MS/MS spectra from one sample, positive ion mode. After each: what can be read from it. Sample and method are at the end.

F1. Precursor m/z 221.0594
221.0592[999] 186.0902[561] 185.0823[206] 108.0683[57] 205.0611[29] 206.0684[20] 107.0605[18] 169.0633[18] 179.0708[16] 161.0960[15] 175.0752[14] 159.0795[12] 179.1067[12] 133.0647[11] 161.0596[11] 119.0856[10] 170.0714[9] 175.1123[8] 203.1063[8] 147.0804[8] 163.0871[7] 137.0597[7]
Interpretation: Ion C10H10ClN4+, likely [M+H]+ of C10H9ClN4; structure open. This scan alone may not settle the call. Confidence 0.90. Retention 0.9 min.
Chance of each structure for C10H9ClN4 [M+H]+: 4-N-(6-chloropyridazin-3-yl)benzene-1,4-diamine, Nc1ccc(Nc2ccc(Cl)nn2)cc1 (0.26); 4-N-(5-chloropyrimidin-2-yl)benzene-1,4-diamine, Nc1ccc(Nc2ncc(Cl)cn2)cc1 (0.04); Nc1ccc(Nc2nccc(Cl)n2)cc1 (in silico) (0.03); other (0.67)

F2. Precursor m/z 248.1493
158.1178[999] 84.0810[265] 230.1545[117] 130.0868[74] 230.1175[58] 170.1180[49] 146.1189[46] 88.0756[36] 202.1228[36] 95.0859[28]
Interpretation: Tentative composition C11H22NO5+. This scan alone may not settle the call. Confidence 0.80. Retention 0.9 min.

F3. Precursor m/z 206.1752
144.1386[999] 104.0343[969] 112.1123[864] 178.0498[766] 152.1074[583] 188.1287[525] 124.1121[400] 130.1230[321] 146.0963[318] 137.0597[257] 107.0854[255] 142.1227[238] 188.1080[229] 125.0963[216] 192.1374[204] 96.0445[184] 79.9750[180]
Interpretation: Tentative composition C10H24NO3+. Retention 0.9 min.

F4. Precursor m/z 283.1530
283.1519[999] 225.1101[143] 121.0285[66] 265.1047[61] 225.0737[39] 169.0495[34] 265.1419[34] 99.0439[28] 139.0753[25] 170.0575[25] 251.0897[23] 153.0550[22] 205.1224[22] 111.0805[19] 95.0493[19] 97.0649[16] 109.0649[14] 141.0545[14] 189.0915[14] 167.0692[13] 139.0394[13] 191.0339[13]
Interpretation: Tentative composition C13H24NaO5+. Confidence 0.51. Retention 1.0 min.

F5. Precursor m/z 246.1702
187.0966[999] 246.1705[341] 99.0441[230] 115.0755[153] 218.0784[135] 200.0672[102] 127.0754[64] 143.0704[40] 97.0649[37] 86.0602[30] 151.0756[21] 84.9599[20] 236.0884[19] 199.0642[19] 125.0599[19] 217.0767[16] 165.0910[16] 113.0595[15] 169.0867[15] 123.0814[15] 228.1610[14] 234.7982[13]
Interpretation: Ion C12H24NO4+, likely [M]+ of C12H24NO4; structure open. Likely class: Organonitrogen compounds. Confidence 0.89. Retention 1.0 min.

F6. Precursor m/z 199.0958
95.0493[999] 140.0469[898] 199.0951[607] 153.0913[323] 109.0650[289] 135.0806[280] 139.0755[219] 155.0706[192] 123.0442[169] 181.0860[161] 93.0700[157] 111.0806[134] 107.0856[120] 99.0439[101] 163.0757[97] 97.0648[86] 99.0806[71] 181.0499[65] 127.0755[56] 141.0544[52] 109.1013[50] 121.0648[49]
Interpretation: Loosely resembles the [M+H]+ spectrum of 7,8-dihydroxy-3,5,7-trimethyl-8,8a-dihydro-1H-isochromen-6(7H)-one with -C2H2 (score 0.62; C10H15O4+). Tentative formulas, best first: C10H15O4+ 0.88. The first would be C10H14O4 as [M+H]+. Mass differences fit H2O to 181.0860, CH2O2 to 153.0913, C2H4O2 to 139.0755. Low-mass fragments fit 155.0706 C8H11O3+, 109.0650 C7H9O+, 95.0493 C6H7O+. Retention 1.0 min.

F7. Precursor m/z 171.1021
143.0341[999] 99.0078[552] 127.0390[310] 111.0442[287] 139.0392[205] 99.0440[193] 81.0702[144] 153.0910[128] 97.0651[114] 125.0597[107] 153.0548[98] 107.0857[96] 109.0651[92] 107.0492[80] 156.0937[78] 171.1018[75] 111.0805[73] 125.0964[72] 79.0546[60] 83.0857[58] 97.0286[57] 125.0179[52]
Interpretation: Ion C9H15O3+, likely [M+H]+ of C9H14O3; structure open. Confidence 0.82. Retention 1.0 min.
Chance of each structure for C9H14O3 [M+H]+: 4-hydroxybut-2-enyl 2-methylbut-2-enoate, CC=C(C)C(=O)OCC=CCO (0.16); 4-hydroxybut-2-enyl 3-methylbut-2-enoate, CC(C)=CC(=O)OCC=CCO (0.07); 2-(Diethoxymethyl)furan, CCOC(OCC)c1ccco1 (0.04); other (0.73)

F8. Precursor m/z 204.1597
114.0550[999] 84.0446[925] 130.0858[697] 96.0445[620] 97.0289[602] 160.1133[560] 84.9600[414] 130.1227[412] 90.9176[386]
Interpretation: Ion C10H22NO3+, likely [M+H]+ of C10H21NO3; structure open. Confidence 0.71. Retention 1.0 min.
Chance of each structure for C10H21NO3 [M+H]+: CCC(C)C(C)NC(C(=O)O)C(C)O (0.12); CCCCCCNC(C(=O)O)C(C)O (0.07); other (0.81)

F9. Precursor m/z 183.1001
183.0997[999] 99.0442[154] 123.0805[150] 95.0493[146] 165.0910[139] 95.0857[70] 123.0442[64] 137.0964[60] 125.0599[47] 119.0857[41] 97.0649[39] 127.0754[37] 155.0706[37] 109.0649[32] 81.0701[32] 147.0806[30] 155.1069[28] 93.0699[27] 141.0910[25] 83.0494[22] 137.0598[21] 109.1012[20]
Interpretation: Low-mass fragments fit 99.0442 C5H7O2+, 95.0857 C7H11+, 95.0493 C6H7O+. Retention 1.0 min.

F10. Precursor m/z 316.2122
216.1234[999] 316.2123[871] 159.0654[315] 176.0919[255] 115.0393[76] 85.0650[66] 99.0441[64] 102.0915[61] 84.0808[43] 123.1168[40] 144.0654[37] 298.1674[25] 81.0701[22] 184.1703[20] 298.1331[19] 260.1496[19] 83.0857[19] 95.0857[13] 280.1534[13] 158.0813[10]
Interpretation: [M+H]+ of C16H29NO5; best candidate, uncertain: COC(=O)CCC(=O)OCCN1C(C)(C)CC(O)CC1(C)C. Confidence 0.66. Retention 1.0 min.
Chance of each structure for C16H29NO5 [M+H]+: COC(=O)CCC(=O)OCCN1C(C)(C)CC(O)CC1(C)C (0.66); C=C(CC(=O)OC)OOCCN1C(C)(C)CC(O)CC1(C)C (0.06); COC(=O)CCC(=O)OCCN1C(C)(C)CCC(O)C1(C)C (0.03); other (0.25)

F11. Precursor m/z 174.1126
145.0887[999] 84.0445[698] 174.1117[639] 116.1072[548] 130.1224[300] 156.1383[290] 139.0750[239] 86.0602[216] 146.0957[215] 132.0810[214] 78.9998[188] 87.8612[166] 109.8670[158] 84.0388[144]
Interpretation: Tentative composition C8H16NO3+. Retention 1.0 min.

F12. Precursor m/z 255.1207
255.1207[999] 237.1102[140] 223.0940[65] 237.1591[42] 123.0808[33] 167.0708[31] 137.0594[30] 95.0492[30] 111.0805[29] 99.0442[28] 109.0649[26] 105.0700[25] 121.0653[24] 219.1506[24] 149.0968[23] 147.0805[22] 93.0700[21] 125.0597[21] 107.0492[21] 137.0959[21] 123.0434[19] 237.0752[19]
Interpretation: Tentative composition C11H20NaO5+. Confidence 0.60. Retention 1.0 min.

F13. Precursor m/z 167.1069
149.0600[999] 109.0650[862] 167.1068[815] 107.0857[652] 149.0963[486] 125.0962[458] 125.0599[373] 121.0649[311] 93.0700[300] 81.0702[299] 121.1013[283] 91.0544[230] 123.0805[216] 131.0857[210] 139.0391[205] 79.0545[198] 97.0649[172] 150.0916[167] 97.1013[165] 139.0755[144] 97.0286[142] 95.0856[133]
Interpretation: Composition C10H15O2+; not identified further. Confidence 1.00. Retention 1.0 min.

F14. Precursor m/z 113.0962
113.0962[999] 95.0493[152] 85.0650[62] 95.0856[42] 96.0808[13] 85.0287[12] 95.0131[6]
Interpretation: Ion C7H13O+, likely [M+H]+ of C7H12O; structure open. Retention 1.1 min.

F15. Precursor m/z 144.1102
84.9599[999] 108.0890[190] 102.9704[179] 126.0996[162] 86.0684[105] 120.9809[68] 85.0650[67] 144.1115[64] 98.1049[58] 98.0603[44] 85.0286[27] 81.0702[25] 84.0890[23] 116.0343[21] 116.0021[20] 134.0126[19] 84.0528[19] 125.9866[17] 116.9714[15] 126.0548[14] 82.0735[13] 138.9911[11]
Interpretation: Composition C8H15O2+; not identified further. What was isolated is the M+1 isotope of that ion. Retention 1.1 min.

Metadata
Instrument: Q Exactive
Sample metadata: run type: blank
Title: Homechem LCMS data
